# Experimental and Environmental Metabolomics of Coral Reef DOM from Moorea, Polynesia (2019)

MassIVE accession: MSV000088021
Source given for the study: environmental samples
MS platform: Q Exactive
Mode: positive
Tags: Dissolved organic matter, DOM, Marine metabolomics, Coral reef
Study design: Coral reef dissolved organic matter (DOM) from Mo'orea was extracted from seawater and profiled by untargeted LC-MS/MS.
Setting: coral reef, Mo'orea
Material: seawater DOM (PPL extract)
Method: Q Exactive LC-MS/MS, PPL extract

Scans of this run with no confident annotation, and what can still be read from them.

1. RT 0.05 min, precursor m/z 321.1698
large (> 25 %): 119.0857 [C9H11+]; 145.1009 [C11H13+]; 157.1015 [C12H13+]; 173.1324 [C13H17+]; 187.1117 [C13H15O+]; 215.1070 [C14H15O2+]; 257.1166 [C16H17O3+]; 257.1539 [C17H21O2+]; 275.1293; 275.1618; 285.1490 [C18H21O3+]; 303.1229; 303.1596 [C18H23O4+]; 321.1704 [precursor]
Call: Ion C18H25O5+, likely [M+H]+ of C18H24O5; structure open. Estimated probability 0.87.

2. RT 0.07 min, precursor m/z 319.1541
large (> 25 %): 107.0856 [C8H11+]; 145.1012 [C11H13+]; 157.1015 [C12H13+]; 159.1169 [C12H15+]; 171.1175 [C13H15+]; 185.1328 [C14H17+]; 213.1284 [C15H17O+]; 255.1382 [C17H19O2+]; 259.1334 [C16H19O3+]; 273.1500 [C17H21O3+]; 283.1342 [C18H19O3+]; 301.1451; 301.1810; 319.1559 [precursor]
Call: The ion is C18H23O5+. Estimated probability 1.00.

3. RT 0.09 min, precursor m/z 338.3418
large (> 25 %): 81.0699 [C6H9+]; 83.0858 [C6H11+]; 95.0859 [C7H11+]; 97.1014 [C7H13+]; 109.1013 [C8H13+]; 111.1171 [C8H15+]; 121.1015 [C9H13+]; 135.1172 [C10H15+]; 303.1584; 303.3026; 320.1547; 321.1706; 321.3150 [C22H41O+]; 338.3420 [precursor]
Call: Likely the lipid FA 22:1 amide (C22H43NO, [M+H]+). Estimated probability 0.78.

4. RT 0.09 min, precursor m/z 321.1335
large (> 25 %): 145.1011 [C11H13+]; 157.1011 [C12H13+]; 159.1169 [C12H15+]; 171.1168 [C13H15+]; 173.0961 [C12H13O+]; 187.1116 [C13H15O+]; 257.1172 [C16H17O3+]; 257.1540; 275.1283 [C16H19O4+]; 275.1644; 285.1485; 303.1234 [C17H19O5+]; 303.1592; 321.1349 [precursor]
Call: Ion C17H21O6+, likely [M+H]+ of C17H20O6; structure open. Estimated probability 0.87.

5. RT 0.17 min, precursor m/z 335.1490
large (> 25 %): 143.0857 [C11H11+]; 145.1016 [C11H13+]; 159.1171 [C12H15+]; 171.1165 [C13H15+]; 229.1225 [C15H17O2+]; 243.1390 [C16H19O2+]; 271.1331 [C17H19O3+]; 271.1668; 289.1436 [C17H21O4+]; 299.1643; 316.9091; 317.1387 [C18H21O5+]; 317.1751; 335.1505 [precursor]
Call: Ion C18H23O6+, likely [M+H]+ of C18H22O6; structure open. Estimated probability 0.73.

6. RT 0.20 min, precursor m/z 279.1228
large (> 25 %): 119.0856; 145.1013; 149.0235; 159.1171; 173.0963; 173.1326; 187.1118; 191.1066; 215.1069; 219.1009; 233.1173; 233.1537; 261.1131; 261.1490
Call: Neutral losses: H2O to 261.1131, CH2O2 to 233.1173, C2H4O2 to 219.1009, CH2O2 + H2O to 215.1069. Low-mass fragments fit 173.1326 C13H17+, 159.1171 C12H15+, 145.1013 C11H13+, 119.0856 C9H11+.

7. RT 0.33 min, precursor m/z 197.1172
large (> 25 %): 107.0856 [C8H11+]; 123.0804 [C8H11O+]; 133.1013 [C10H13+]; 135.1169 [C10H15+]; 137.0597 [C8H9O2+]; 137.0962 [C9H13O+]; 151.0756 [C9H11O2+]; 161.0962 [C11H13O+]; 179.1068 [C11H15O2+]; 197.1168 [precursor] | small (≤ 25 %): 95.0856 [C7H11+]; 105.0700 [C8H9+]; 109.0650 [C7H9O+]; 109.1014 [C8H13+]
Call: [M+H]+ of C11H16O3; probably Loliolide, CC1(C)CC(O)CC2(C)OC(=O)C=C12 or a near isomer. Likely class: Benzofurans. Estimated probability 0.78.
Structure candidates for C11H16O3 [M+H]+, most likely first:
  41% Loliolide, CC1(C)CC(O)CC2(C)OC(=O)C=C12
  59% something else

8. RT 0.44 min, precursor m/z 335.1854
large (> 25 %): 145.1010 [C11H13+]; 157.1014 [C12H13+]; 171.1172 [C13H15+]; 201.1276 [C14H17O+]; 229.1225 [C15H17O2+]; 243.1375 [C16H19O2+]; 271.1333 [C17H19O3+]; 271.1667; 289.1440 [C17H21O4+]; 289.1802 [C18H25O3+]; 316.9090; 317.1391; 317.1757 [C19H25O4+]; 335.1860 [precursor]
Call: The ion is C19H27O5+. Estimated probability 1.00.

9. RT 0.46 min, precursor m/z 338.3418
large (> 25 %): 81.0702 [C6H9+]; 83.0858 [C6H11+]; 95.0858 [C7H11+]; 97.1013 [C7H13+]; 109.1012 [C8H13+]; 121.1014 [C9H13+]; 303.3064; 320.9031; 321.1691; 321.3158 [C22H41O+]; 338.3422 [precursor] | small (≤ 25 %): 107.0855 [C8H11+]; 111.1169 [C8H15+]; 135.1169 [C10H15+]
Call: Ion C22H44NO+, likely [M+H]+ of C22H43NO; structure open. Likely class: Fatty Acyls. Estimated probability 0.93.

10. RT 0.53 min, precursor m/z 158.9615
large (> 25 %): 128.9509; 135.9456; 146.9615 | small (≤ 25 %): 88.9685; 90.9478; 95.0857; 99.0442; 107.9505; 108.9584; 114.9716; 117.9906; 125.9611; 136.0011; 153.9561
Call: Reads as inorganic or metal-containing ion. Estimated probability 0.80.

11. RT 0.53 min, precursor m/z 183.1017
large (> 25 %): 95.0856 [C7H11+]; 98.9843; 109.1013 [C8H13+]; 113.9638; 119.0856 [C9H11+]; 123.0806 [C8H11O+]; 125.0599 [C7H9O2+]; 131.9744; 134.9990; 137.0962 [C9H13O+]; 147.0806 [C10H11O+]; 162.9941; 165.0912 [C10H13O2+]; 183.1012 [precursor]
Call: The ion is C10H15O3+. Possibly formed in the source. Estimated probability 1.00.

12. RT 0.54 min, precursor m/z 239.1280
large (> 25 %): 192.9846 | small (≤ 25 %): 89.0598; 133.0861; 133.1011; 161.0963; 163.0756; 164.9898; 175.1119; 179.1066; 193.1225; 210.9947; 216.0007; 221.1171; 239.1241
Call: Ion C13H19O4+, likely [M+H]+ of C13H18O4; structure open. Much of the strong signal is not assigned to this ion.

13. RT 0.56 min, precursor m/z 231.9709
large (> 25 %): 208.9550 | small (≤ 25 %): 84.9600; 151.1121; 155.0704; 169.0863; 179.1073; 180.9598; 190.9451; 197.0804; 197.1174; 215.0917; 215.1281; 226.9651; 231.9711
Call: Reads as inorganic or metal-containing ion. This scan alone may not settle the call. Estimated probability 0.78.

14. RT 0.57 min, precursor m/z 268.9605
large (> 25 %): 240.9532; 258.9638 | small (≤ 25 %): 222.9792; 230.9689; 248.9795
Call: Reads as inorganic or metal-containing ion. Estimated probability 0.80.

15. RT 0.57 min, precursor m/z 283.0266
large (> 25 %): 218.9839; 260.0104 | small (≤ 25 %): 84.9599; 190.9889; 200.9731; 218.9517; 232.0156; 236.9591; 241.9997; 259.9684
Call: Reads as inorganic or metal-containing ion. This scan alone may not settle the call. Estimated probability 0.78.

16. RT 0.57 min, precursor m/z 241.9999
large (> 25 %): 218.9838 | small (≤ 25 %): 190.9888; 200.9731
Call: Reads as inorganic or metal-containing ion. Estimated probability 0.80.

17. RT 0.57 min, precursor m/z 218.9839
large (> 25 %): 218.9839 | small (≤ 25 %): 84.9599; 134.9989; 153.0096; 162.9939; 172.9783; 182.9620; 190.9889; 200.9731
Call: Reads as inorganic or metal-containing ion. This scan alone may not settle the call. Estimated probability 0.78.

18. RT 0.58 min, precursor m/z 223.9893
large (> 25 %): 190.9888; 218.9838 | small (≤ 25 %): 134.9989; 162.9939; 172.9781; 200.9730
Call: Reads as metal adduct ion. Estimated probability 0.58.

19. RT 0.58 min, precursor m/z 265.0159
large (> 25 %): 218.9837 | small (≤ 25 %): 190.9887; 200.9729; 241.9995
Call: Reads as metal adduct ion. Estimated probability 0.66.

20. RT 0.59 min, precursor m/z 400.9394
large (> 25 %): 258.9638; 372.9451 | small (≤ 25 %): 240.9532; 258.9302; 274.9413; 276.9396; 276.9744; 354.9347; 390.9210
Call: Reads as inorganic or metal-containing ion. Estimated probability 0.80.

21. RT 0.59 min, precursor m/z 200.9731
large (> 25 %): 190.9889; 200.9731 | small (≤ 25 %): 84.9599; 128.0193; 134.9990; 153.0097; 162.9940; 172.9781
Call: Likely calcium adduct ion: CaC8H3NO3+. This scan alone may not settle the call. Estimated probability 0.91.

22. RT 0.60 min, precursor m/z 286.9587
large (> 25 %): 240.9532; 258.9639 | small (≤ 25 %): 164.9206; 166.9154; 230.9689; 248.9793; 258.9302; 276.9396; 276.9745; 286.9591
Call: Reads as inorganic or metal-containing ion. Estimated probability 0.80.

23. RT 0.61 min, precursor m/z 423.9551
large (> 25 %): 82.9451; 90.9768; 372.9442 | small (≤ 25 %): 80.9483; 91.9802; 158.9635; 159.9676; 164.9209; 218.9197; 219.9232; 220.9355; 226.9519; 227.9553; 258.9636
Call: Reads as inorganic or metal-containing ion. Estimated probability 0.80.

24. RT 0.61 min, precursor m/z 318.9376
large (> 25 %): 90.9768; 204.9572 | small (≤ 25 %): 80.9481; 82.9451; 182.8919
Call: Reads as inorganic or metal-containing ion. Estimated probability 0.80.

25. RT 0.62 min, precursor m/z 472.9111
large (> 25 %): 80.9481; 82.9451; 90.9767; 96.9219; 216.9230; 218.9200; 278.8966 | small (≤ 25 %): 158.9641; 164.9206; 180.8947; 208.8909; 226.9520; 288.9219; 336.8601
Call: Reads as inorganic or metal-containing ion. Estimated probability 0.80.

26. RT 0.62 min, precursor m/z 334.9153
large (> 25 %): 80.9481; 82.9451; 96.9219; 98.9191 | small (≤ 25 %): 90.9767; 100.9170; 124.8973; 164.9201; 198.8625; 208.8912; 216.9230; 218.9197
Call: Reads as inorganic or metal-containing ion. Estimated probability 0.80.

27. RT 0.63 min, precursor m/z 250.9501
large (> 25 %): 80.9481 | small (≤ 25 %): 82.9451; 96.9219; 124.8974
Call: Reads as inorganic or metal-containing ion. Estimated probability 0.80.

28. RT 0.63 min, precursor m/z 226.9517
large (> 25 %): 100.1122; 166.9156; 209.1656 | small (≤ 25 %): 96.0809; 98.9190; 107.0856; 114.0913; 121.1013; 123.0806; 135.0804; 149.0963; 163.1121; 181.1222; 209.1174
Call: Likely salt cluster ion: C3H3O6Na4+. This scan alone may not settle the call. Estimated probability 0.95.

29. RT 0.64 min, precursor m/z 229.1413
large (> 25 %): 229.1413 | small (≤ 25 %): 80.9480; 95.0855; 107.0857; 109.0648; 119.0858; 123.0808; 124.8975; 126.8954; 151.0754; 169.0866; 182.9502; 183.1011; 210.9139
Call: The ion is C10H22NaO4+. Another ion of the same compound would help confirm this.
